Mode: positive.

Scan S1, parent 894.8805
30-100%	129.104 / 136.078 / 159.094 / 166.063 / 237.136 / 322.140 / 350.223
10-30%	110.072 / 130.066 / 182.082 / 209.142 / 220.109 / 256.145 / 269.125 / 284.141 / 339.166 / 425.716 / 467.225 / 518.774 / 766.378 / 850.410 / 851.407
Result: Small ions: 136.078 C8H10NO+, 130.066 C9H8N+, 129.104 C6H13N2O+. Often a marker: 136.078 (tyrosine immonium), 130.066 (indole methylene); isomers are possible. RT 259 s.

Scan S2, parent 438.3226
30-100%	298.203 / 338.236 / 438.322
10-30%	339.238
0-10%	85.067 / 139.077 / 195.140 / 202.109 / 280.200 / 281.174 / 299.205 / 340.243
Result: Tentative formulas, best first: C25H44NO5+ (score 0.82, explains 70%). Under C25H44NO5+: main product ions: 338.236 C19H32NO4+, 298.203 C16H28NO4+, 195.140 C12H19O2+, 85.067 C5H9O+. RT 274 s.

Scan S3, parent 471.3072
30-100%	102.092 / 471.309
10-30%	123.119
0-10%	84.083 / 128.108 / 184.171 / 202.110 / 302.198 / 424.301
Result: Likely formula C24H42N2O7 ([M+H]+, ion C24H43N2O7+). RT 281 s.
Fragment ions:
  471.309 = precursor
  302.198 = C15H28NO5+
  202.110 = C9H16NO4+
  184.171 = C11H22NO+
  128.108 = C7H14NO+
  123.119 = C9H15+
  102.092 = C5H12NO+
  84.083 = C5H10N+

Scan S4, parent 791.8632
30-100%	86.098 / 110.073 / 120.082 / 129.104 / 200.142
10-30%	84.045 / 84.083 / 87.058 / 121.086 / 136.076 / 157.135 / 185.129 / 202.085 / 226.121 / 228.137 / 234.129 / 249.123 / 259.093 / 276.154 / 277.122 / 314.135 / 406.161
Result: Small ions: 120.082 C8H10N+, 86.098 C5H12N+, 84.045 C4H6NO+. Often a marker: 120.082 (phenylalanine immonium), 86.098 (leucine or isoleucine immonium), 84.045 (glutamate or glutamine fragment); isomers are possible. RT 288 s.

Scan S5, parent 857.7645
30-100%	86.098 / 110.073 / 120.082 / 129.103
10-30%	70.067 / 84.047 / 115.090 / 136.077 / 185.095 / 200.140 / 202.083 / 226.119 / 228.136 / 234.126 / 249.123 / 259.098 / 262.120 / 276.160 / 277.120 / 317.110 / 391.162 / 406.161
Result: Small ions: 120.082 C8H10N+, 86.098 C5H12N+, 70.067 C4H8N+. Often a marker: 120.082 (phenylalanine immonium), 86.098 (leucine or isoleucine immonium), 70.067 (proline immonium); isomers are possible. RT 288 s.

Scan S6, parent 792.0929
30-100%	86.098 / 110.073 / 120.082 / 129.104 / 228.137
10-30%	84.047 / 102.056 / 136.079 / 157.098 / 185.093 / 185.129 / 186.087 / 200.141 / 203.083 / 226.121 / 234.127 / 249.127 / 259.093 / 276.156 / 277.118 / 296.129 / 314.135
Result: Small ions: 120.082 C8H10N+, 102.056 C4H8NO2+, 86.098 C5H12N+. Often a marker: 120.082 (phenylalanine immonium), 86.098 (leucine or isoleucine immonium); isomers are possible. RT 290 s.

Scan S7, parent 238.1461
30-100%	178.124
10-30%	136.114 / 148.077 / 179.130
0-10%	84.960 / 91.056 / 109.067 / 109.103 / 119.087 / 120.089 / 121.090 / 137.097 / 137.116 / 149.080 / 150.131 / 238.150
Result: Likely formula C13H19NO3 ([M+H]+, ion C13H20NO3+). RT 292 s.
Fragment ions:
  178.124 = C11H16NO+ (loss of C2H4O2)
  148.077 = C9H10NO+ (loss of C4H10O2)
  137.097 = C9H13O+
  136.114 = C9H14N+
  119.087 = C9H11+
  109.103 = C8H13+
  109.067 = C7H9O+

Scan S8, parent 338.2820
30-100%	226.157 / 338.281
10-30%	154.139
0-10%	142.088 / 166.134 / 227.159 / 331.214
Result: Tentative formulas, best first: C19H36N3O2+ (score 0.10, explains 46%). RT 297 s.

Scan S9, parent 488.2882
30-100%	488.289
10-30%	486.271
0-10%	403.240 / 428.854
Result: Tentative composition C28H39N3NaO3+. This scan alone may not settle the call. RT 299 s.

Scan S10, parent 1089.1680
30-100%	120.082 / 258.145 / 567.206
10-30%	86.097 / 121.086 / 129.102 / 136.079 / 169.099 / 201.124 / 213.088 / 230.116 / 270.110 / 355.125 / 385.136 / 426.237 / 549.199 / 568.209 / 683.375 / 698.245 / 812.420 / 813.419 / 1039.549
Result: Small ions: 120.082 C8H10N+, 86.097 C5H12N+. Often a marker: 120.082 (phenylalanine immonium), 86.097 (leucine or isoleucine immonium); isomers are possible. RT 302 s.

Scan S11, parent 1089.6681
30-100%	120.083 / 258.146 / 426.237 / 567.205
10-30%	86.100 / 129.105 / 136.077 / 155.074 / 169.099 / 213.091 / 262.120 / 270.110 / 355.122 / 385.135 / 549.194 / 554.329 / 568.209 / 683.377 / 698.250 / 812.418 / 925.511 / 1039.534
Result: Small ions: 120.083 C8H10N+. Often a marker: 120.083 (phenylalanine immonium); isomers are possible. RT 303 s.

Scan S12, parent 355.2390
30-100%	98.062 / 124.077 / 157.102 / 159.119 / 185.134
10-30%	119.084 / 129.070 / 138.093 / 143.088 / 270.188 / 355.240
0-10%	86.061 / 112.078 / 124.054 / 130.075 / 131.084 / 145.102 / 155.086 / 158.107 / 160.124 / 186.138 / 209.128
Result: Tentative composition C22H31N2O2+. RT 305 s.
Fragment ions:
  355.240 = precursor
  270.188 = C18H24NO+ (loss of C4H7NO)
  185.134 = C14H17+
  159.119 = C12H15+
  157.102 = C12H13+
  155.086 = C12H11+
  145.102 = C11H13+
  143.088 = C11H11+
  138.093 = C8H12NO+
  129.070 = C10H9+
  124.077 = C7H10NO+
  98.062 = C5H8NO+
  86.061 = C4H8NO+

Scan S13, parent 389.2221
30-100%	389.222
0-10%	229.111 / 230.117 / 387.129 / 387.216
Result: Tentative composition C23H30N2NaO2+. This scan alone may not settle the call. RT 321 s.
Fragment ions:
  230.117 = C12H17NNaO2+

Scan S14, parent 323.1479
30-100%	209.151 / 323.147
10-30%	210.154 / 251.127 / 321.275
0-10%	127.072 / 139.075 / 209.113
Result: Tentative composition C15H24NaO6+. This scan alone may not settle the call. RT 327 s.
Fragment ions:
  323.147 = precursor
  251.127 = C12H20NaO4+ (loss of C3H4O2)
  209.151 = C11H22NaO2+
  139.075 = C6H12NaO2+

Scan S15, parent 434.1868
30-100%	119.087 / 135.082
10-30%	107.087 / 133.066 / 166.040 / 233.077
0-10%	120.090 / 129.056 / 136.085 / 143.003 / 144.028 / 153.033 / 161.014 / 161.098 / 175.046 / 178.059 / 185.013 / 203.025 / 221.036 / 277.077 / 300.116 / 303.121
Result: Small ions: 119.087 C9H11+, 107.087 C8H11+. RT 344 s.

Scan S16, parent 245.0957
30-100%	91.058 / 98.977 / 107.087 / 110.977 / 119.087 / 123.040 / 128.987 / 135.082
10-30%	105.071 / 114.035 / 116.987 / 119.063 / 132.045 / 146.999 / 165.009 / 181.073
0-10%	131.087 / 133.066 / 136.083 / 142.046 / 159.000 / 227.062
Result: Small ions: 131.087 C10H11+, 119.087 C9H11+, 107.087 C8H11+, 105.071 C8H9+. RT 345 s.

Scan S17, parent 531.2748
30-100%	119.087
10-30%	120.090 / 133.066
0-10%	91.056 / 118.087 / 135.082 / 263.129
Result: Tentative formulas, best first: C29H40KN4O3+ (score 0.68, explains 100%). The first would be C29H40N4O3 as [M+K]+. Under C29H40KN4O3+: main product ions: 263.129 C11H20KN4O+, 135.082 C9H11O+, 133.066 C9H9O+, 119.087 C9H11+. RT 347 s.

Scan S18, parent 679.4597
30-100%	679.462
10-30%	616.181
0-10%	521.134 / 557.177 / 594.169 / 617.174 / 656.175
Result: Tentative composition C33H68NaO12+. This ion alone may not settle the call. RT 357 s.

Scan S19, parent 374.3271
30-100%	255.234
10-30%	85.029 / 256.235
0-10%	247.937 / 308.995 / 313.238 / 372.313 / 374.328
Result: Tentative composition C21H44NO4+. RT 371 s.
Fragment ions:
  374.328 = precursor
  255.234 = C16H31O2+
  85.029 = C4H5O2+
Chance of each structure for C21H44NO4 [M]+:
  bis(2-hydroxyethyl)-methyl-(2-tetradecanoyloxyethyl)azanium, CCCCCCCCCCCCCC(=O)OCC[N+](C)(CCO)CCO 10%
  other 90%

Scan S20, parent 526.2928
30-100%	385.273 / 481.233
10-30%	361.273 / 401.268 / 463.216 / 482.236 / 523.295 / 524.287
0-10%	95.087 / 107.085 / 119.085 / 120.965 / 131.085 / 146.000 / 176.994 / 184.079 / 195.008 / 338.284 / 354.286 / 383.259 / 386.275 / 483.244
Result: Tentative composition C27H45NO7P+. This scan alone may not settle the call. RT 372 s.

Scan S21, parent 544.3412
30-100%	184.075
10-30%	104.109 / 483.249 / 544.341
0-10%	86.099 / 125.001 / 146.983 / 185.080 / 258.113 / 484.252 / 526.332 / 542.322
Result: Likely the lipid LPC 20:4 (C28H50NO7P, [M+H]+). RT 375 s.
Fragment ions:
  544.341 = precursor
  184.075 = C5H15NO4P+
  125.001 = C2H6O4P+
  104.109 = C5H14NO+

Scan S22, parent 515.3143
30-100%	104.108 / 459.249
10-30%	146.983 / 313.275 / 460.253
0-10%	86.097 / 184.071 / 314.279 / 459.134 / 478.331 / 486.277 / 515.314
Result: Small ions: 104.108 C5H14NO+, 86.097 C5H12N+. Often a marker: 104.108 (choline); isomers are possible. RT 388 s.

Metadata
Organism or sample type: Mus musculus
Acquired on: impact
Preparation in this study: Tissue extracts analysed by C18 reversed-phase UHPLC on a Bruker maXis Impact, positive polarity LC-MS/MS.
Study design: Untargeted metabolomics of mouse reproductive tract tissue after vaginal colonization with GBS, Candida or Trichomonas. Tissues sampled are vagina, cervix and uterus at different days post colonization.
Method: C18 RP-UHPLC positive maXis Impact
Material: cervix
Treatment: Trichomonas colonization
Accession: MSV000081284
